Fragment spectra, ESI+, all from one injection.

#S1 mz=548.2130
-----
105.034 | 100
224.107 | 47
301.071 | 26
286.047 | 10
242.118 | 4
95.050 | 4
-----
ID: Neutral losses: C12H20O10 to 224.107. Candidate ion formulas, none certain: C27H34NO11+, score 0.75. Assuming C27H34NO11+: assigned ions: 301.071 C16H13O6+, 242.118 C15H16NO2+, 224.107 C15H14NO+, 105.034 C7H5O+. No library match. CE 27.5.

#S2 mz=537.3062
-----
127.039 | 100 "C6H7O3+"
85.029 | 100 "C4H5O2+"
81.071 | 88 "C6H9+"
81.034 | 74 "C5H5O+"
69.034 | 71 "C4H5O+"
95.086 | 63 "C7H11+"
107.086 | 61 "C8H11+"
167.034 | 61 "C8H7O4+"
93.070 | 59 "C7H9+"
109.029 | 58 "C6H5O2+"
105.070 | 54 "C8H9+"
123.117 | 53 "C9H15+"
271.133 | 52 "C17H19O3+"
109.102 | 50 "C8H13+"
121.101 | 46 "C9H13+"
87.008 | 41 "C3H3O3+"
97.029 | 40 "C5H5O2+"
135.117 | 40 "C10H15+"
-----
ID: Best ion formula, uncertain: C29H45O9+. Estimated probability 0.81. CE 27.5.

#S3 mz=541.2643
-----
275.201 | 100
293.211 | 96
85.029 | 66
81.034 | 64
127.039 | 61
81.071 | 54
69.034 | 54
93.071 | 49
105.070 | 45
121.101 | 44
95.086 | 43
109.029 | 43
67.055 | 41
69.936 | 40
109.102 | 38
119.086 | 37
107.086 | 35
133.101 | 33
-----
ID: Fragments with one fitting formula: 133.101 C10H13+, 127.039 C6H7O3+, 121.101 C9H13+, 119.086 C9H11+, 109.102 C8H13+, 109.029 C6H5O2+, 107.086 C8H11+, 105.070 C8H9+, 95.086 C7H11+, 85.029 C4H5O2+. No formula scored well. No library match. CE 27.5.

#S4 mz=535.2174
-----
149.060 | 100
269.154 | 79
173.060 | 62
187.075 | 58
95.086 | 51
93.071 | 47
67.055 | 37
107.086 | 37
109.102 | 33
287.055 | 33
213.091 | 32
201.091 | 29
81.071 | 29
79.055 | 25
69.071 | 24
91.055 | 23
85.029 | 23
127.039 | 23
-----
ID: Fragments with one fitting formula: 127.039 C6H7O3+, 109.102 C8H13+, 107.086 C8H11+, 95.086 C7H11+, 91.055 C7H7+, 85.029 C4H5O2+. Possible markers: 91.055 (benzyl or tropylium). No formula scored well. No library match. CE 27.5.

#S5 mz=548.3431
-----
351.253 | 100 "C21H35O4+"
93.070 | 81 "C7H9+"
67.055 | 56 "C5H7+"
81.071 | 55 "C6H9+"
107.086 | 49 "C8H11+"
95.086 | 46 "C7H11+"
259.206 | 42 "C18H27O+"
91.055 | 42 "C7H7+"
79.055 | 40 "C6H7+"
121.101 | 39 "C9H13+"
105.070 | 35 "C8H9+"
277.217 | 34 "C18H29O2+"
119.086 | 33 "C9H11+"
133.101 | 30 "C10H13+"
55.055 | 28 "C4H7+"
135.117 | 27 "C10H15+"
57.034 | 25 "C3H5O+"
159.117 | 23 "C12H15+"
-----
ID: A weak lead: MGMG 18:3;O, C27H46O10, [M+NH4]+. Estimated probability 0.55. CE 27.5.

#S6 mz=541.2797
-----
105.070 | 100 "C8H9+"
169.101 | 92 "C13H13+"
81.034 | 91 "C5H5O+"
331.190 | 85 "C20H27O4+"
157.101 | 85 "C12H13+"
143.086 | 78 "C11H11+"
183.117 | 76 "C14H15+"
81.071 | 75 "C6H9+"
57.071 | 75 "C4H9+"
95.050 | 74 "C6H7O+"
79.055 | 66 "C6H7+"
109.029 | 66 "C6H5O2+"
131.086 | 65 "C10H11+"
91.055 | 64 "C7H7+"
171.117 | 63 "C13H15+"
119.086 | 60 "C9H11+"
351.196 | 59 "C23H27O3+"
121.029 | 58 "C7H5O2+"
-----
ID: Likely formula C31H40O8 ([M+H]+, ion C31H41O8+). Estimated probability 0.84. CE 27.5.

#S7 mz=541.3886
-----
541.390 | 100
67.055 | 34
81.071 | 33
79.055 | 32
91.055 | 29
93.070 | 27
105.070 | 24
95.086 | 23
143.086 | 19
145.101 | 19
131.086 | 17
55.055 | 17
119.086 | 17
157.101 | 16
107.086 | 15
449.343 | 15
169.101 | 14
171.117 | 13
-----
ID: Fragments with one fitting formula: 171.117 C13H15+, 169.101 C13H13+, 157.101 C12H13+, 145.101 C11H13+, 143.086 C11H11+, 131.086 C10H11+, 119.086 C9H11+, 107.086 C8H11+, 105.070 C8H9+, 95.086 C7H11+, 93.070 C7H9+, 91.055 C7H7+. Possible markers: 91.055 (benzyl or tropylium). No formula scored well. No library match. CE 27.5.

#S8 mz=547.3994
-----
547.399 | 100 "C33H55O6+ (precursor)"
81.071 | 98 "C6H9+"
67.055 | 85 "C5H7+"
529.389 | 79 "C33H53O5+"
95.086 | 66 "C7H11+"
81.034 | 51 "C5H5O+"
79.055 | 51 "C6H7+"
55.055 | 46 "C4H7+"
93.070 | 46 "C7H9+"
267.159 | 45 "C15H23O4+"
91.055 | 43 "C7H7+"
83.086 | 41 "C6H11+"
337.274 | 41 "C21H37O3+"
95.050 | 39 "C6H7O+"
69.071 | 38 "C5H9+"
193.123 | 31 "C12H17O2+"
105.070 | 30 "C8H9+"
107.086 | 29 "C8H11+"
-----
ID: Best ion formula, uncertain: C33H55O6+. Estimated probability 0.85. CE 27.5.

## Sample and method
Species named by the depositors: Citrus trifoliata
Acquired on: Q Exactive
Dataset: Reference metabolome of Citrus trifoliata, several tissues, redundant spectra removed
